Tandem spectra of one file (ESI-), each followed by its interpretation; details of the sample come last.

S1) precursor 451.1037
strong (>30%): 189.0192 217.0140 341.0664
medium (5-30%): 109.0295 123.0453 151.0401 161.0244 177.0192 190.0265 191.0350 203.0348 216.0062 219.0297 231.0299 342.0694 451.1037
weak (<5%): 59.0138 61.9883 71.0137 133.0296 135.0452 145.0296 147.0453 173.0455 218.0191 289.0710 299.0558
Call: Ion C24H19O9-, likely [M-H]- of C24H20O9; structure open. Class: Flavonoids. Estimated probability 1.00. Energy setting: 27.5.
Annotated peaks: 59.0138: C2H3O2- | 109.0295: C6H5O2- | 123.0453: C7H7O2- | 133.0296: C8H5O2- | 147.0453: C9H7O2- | 151.0401: C8H7O3- | 161.0244: C9H5O3- | 177.0192: C9H5O4- | 190.0265: C10H6O4-• | 191.0350: C10H7O4- | 203.0348: C11H7O4- | 219.0297: C11H7O5- | 231.0299: C12H7O5- | 341.0664: C18H13O7- | 451.1037: precursor
Ranked candidates for C24H20O9 [M-H]-: Cinchonain-Ib, O=C1CC(c2ccc(O)c(O)c2)c2c(cc(O)c3c2OC(c2ccc(O)c(O)c2)C(O)C3)O1: 0.30 | cinchonain Id, O=C1CC(c2ccc(O)c(O)c2)c2c(O)cc3c(c2O1)CC(O)C(c1ccc(O)c(O)c1)O3: 0.21 | O=C1CC(c2ccc(O)c(O)c2)c2c(cc3c(c2O)CC(O)C(c2ccc(O)c(O)c2)O3)O1: 0.05 | something else: 0.44

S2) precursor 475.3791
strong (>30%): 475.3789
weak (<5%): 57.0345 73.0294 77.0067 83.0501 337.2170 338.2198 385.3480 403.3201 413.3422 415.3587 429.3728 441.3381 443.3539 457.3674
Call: Tentative composition C30H51O4-. Energy setting: 27.5.

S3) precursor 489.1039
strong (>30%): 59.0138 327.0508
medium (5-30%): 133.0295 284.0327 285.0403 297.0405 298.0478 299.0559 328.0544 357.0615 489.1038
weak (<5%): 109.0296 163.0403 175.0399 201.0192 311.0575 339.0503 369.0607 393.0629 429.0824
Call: Tentatively CC(=O)OCC1OC(c2c(O)cc(O)c3c(=O)cc(-c4ccc(O)c(O)c4)oc23)C(O)C(O)C1O or a related isomer (C23H22O12, [M-H]-). Class: Flavonoids. Estimated probability 0.52. Energy setting: 27.5.
Annotated peaks: 59.0138: C2H3O2- | 133.0295: C8H5O2- | 285.0403: C15H9O6- | 297.0405: C16H9O6- | 299.0559: C16H11O6- | 327.0508: C17H11O7- | 357.0615: C18H13O8- | 489.1038: precursor
Ranked candidates for C23H22O12 [M-H]-: CC(=O)OCC1OC(c2c(O)cc(O)c3c(=O)cc(-c4ccc(O)c(O)c4)oc23)C(O)C(O)C1O: 0.15 | something else: 0.85

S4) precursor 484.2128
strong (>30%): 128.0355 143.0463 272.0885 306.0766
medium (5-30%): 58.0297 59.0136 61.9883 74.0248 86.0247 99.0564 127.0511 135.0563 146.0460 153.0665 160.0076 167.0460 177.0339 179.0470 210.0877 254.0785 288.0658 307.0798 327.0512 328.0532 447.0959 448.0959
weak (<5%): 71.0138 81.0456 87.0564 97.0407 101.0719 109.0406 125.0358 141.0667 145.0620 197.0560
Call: Tentative composition C22H34N3O7S-. Estimated probability 0.77. Energy setting: 27.5.
Annotated peaks: 58.0297: C2H4NO- | 59.0136: C2H3O2- | 74.0248: C2H4NO2- | 86.0247: C3H4NO2- | 87.0564: C3H7N2O- | 97.0407: C4H5N2O- | 99.0564: C4H7N2O- | 109.0406: C5H5N2O- | 125.0358: C5H5N2O2- | 127.0511: C5H7N2O2- | 128.0355: C5H6NO3- | 135.0563: C7H7N2O- | 141.0667: C6H9N2O2- | 143.0463: C5H7N2O3- | 145.0620: C5H9N2O3- | 146.0460: C5H8NO4- | 153.0665: C7H9N2O2- | 160.0076: C5H6NO3S- | 167.0460: C7H7N2O3- | 179.0470: C8H7N2O3- | 210.0877: C9H12N3O3- | 254.0785: C10H12N3O5- | 272.0885: C10H14N3O6- | 288.0658: C10H14N3O5S- | 306.0766: C10H16N3O6S-

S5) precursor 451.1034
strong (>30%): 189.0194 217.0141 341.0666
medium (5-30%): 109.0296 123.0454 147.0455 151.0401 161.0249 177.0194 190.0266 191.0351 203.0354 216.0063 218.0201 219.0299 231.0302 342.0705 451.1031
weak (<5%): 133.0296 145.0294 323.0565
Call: Ion C24H19O9-, likely [M-H]- of C24H20O9; structure open. Estimated probability 1.00. Energy setting: 27.5.
Annotated peaks: 109.0296: C6H5O2- | 123.0454: C7H7O2- | 147.0455: C9H7O2- | 151.0401: C8H7O3- | 161.0249: C9H5O3- | 177.0194: C9H5O4- | 190.0266: C10H6O4-• | 191.0351: C10H7O4- | 203.0354: C11H7O4- | 219.0299: C11H7O5- | 231.0302: C12H7O5- | 341.0666: C18H13O7- | 451.1031: precursor
Ranked candidates for C24H20O9 [M-H]-: Cinchonain-Ib, O=C1CC(c2ccc(O)c(O)c2)c2c(cc(O)c3c2OC(c2ccc(O)c(O)c2)C(O)C3)O1: 0.30 | cinchonain Id, O=C1CC(c2ccc(O)c(O)c2)c2c(O)cc3c(c2O1)CC(O)C(c1ccc(O)c(O)c1)O3: 0.21 | O=C1CC(c2ccc(O)c(O)c2)c2c(cc3c(c2O)CC(O)C(c2ccc(O)c(O)c2)O3)O1: 0.05 | something else: 0.44

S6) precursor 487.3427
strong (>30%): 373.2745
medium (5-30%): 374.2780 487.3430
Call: Ion C30H47O5-, likely [M-H]- of C30H48O5; structure open. Estimated probability 0.86. Energy setting: 27.5.
Annotated peaks: 373.2745: C24H37O3- | 487.3430: precursor

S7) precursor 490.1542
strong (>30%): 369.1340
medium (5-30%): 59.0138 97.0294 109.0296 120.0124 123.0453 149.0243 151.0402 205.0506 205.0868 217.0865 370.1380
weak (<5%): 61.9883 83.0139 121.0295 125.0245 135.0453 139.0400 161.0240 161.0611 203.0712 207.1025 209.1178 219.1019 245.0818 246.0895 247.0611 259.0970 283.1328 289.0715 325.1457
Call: Candidate ion formulas, none certain: C24H28NO8S- 0.87. If right, neutral C24H29NO8S, [M-H]-. If C24H28NO8S-: assigned ions: 369.1340 C21H21O6-, 325.1457 C20H21O4-, 217.0865 C13H13O3-, 205.0868 C12H13O3-, 205.0506 C11H9O4-, 203.0712 C12H11O3-, 151.0402 C8H7O3-, 149.0243 C8H5O3-, 123.0453 C7H7O2-, 120.0124 C3H6NO2S-, 109.0296 C6H5O2-, 97.0294 C5H5O2-, 59.0138 C2H3O2-. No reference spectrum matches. Energy setting: 27.5.

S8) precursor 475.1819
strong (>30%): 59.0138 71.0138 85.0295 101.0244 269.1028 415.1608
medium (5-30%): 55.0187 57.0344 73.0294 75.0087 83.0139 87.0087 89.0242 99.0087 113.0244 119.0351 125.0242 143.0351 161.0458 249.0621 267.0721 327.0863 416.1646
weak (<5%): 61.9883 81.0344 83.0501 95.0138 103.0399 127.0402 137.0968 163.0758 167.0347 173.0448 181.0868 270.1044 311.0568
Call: Tentatively CC1OC(OCc2ccccc2)C(O)C(OC2OC(CO)C(O)C(O)C2O)C1O or a related isomer (C19H28O10, [M+CH3COO]-). Estimated probability 0.51. Energy setting: 27.5.
Annotated peaks: 55.0187: C3H3O- | 57.0344: C3H5O- | 59.0138: C2H3O2- | 71.0138: C3H3O2- | 73.0294: C3H5O2- | 75.0087: C2H3O3- | 83.0139: C4H3O2- | 85.0295: C4H5O2- | 87.0087: C3H3O3- | 89.0242: C3H5O3- | 95.0138: C5H3O2- | 99.0087: C4H3O3- | 101.0244: C4H5O3- | 113.0244: C5H5O3- | 119.0351: C4H7O4- | 125.0242: C6H5O3- | 137.0968: C9H13O- | 143.0351: C6H7O4- | 161.0458: C6H9O5- | 163.0758: C10H11O2- | 249.0621: C9H13O8- | 267.0721: C9H15O9- | 269.1028: C13H17O6- | 415.1608: C19H27O10- (loss of C2H4O2)

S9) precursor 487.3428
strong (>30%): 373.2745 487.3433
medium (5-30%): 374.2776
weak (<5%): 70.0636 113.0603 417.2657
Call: Ion C30H47O5-, likely [M-H]- of C30H48O5; structure open. Estimated probability 0.86. Energy setting: 27.5.
Annotated peaks: 373.2745: C24H37O3- | 487.3433: precursor

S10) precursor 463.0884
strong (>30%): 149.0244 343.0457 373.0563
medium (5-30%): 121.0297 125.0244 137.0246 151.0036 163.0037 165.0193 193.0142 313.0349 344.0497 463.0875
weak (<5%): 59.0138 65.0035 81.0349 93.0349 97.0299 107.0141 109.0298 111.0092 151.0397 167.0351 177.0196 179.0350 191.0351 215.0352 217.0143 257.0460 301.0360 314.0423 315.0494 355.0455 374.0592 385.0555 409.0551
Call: Tentatively O=c1cc(-c2cc(O)c(O)c(O)c2)oc2cc(O)c(C3OC(CO)C(O)C(O)C3O)c(O)c12 or a related isomer (C21H20O12, [M-H]-). Class: Flavonoids. Estimated probability 0.51. Energy setting: 27.5.
Annotated peaks: 121.0297: C7H5O2- | 125.0244: C6H5O3- | 137.0246: C7H5O3- | 149.0244: C8H5O3- | 151.0397: C8H7O3- | 165.0193: C8H5O4- | 191.0351: C10H7O4- | 193.0142: C9H5O5- | 301.0360: C15H9O7- | 313.0349: C16H9O7- | 343.0457: C17H11O8- | 373.0563: C18H13O9- (loss of C3H6O3) | 463.0875: precursor

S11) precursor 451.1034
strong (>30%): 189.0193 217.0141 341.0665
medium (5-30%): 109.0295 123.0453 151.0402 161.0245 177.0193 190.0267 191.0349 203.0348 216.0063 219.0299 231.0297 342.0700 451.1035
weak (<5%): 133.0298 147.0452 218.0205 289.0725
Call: Ion C24H19O9-, likely [M-H]- of C24H20O9; structure open. Estimated probability 1.00. Energy setting: 27.5.
Annotated peaks: 109.0295: C6H5O2- | 123.0453: C7H7O2- | 151.0402: C8H7O3- | 161.0245: C9H5O3- | 177.0193: C9H5O4- | 190.0267: C10H6O4-• | 191.0349: C10H7O4- | 203.0348: C11H7O4- | 219.0299: C11H7O5- | 231.0297: C12H7O5- | 341.0665: C18H13O7- | 451.1035: precursor
Ranked candidates for C24H20O9 [M-H]-: Cinchonain-Ib, O=C1CC(c2ccc(O)c(O)c2)c2c(cc(O)c3c2OC(c2ccc(O)c(O)c2)C(O)C3)O1: 0.30 | cinchonain Id, O=C1CC(c2ccc(O)c(O)c2)c2c(O)cc3c(c2O1)CC(O)C(c1ccc(O)c(O)c1)O3: 0.21 | O=C1CC(c2ccc(O)c(O)c2)c2c(cc3c(c2O)CC(O)C(c2ccc(O)c(O)c2)O3)O1: 0.05 | something else: 0.44

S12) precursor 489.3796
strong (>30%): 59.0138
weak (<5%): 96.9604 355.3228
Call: Tentative composition C27H53O7-. Estimated probability 0.81. Energy setting: 27.5.
Annotated peaks: 59.0138: C2H3O2-

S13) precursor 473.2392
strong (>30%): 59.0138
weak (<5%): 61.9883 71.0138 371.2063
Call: Tentative composition C23H37O10-. Estimated probability 0.51. Energy setting: 27.5.
Annotated peaks: 59.0138: C2H3O2-

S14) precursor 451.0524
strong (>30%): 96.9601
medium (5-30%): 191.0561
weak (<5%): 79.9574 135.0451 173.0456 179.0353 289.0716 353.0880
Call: Candidate ion formulas, none certain: C20H19O8S2- 0.35. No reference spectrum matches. Energy setting: 27.5.

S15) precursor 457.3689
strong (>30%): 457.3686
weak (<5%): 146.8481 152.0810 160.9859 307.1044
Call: Tentative composition C30H49O3-. Energy setting: 27.5.

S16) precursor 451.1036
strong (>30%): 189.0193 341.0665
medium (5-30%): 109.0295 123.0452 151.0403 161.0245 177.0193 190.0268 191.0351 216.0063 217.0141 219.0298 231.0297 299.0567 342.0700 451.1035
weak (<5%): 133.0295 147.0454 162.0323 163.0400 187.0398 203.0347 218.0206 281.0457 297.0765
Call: Ion C24H19O9-, likely [M-H]- of C24H20O9; structure open. Class: Flavonoids. Estimated probability 1.00. Energy setting: 27.5.
Annotated peaks: 109.0295: C6H5O2- | 123.0452: C7H7O2- | 133.0295: C8H5O2- | 151.0403: C8H7O3- | 161.0245: C9H5O3- | 177.0193: C9H5O4- | 190.0268: C10H6O4-• | 191.0351: C10H7O4- | 203.0347: C11H7O4- | 219.0298: C11H7O5- | 231.0297: C12H7O5- | 281.0457: C16H9O5- | 299.0567: C16H11O6- | 341.0665: C18H13O7- | 451.1035: precursor
Ranked candidates for C24H20O9 [M-H]-: Cinchonain-Ib, O=C1CC(c2ccc(O)c(O)c2)c2c(cc(O)c3c2OC(c2ccc(O)c(O)c2)C(O)C3)O1: 0.30 | cinchonain Id, O=C1CC(c2ccc(O)c(O)c2)c2c(O)cc3c(c2O1)CC(O)C(c1ccc(O)c(O)c1)O3: 0.21 | O=C1CC(c2ccc(O)c(O)c2)c2c(cc3c(c2O)CC(O)C(c2ccc(O)c(O)c2)O3)O1: 0.05 | something else: 0.44

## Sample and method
Study organism: Tamarindus indica
MS platform: Q Exactive
Title: Reference metabolome of Tamarindus indica, several tissues, redundant spectra removed
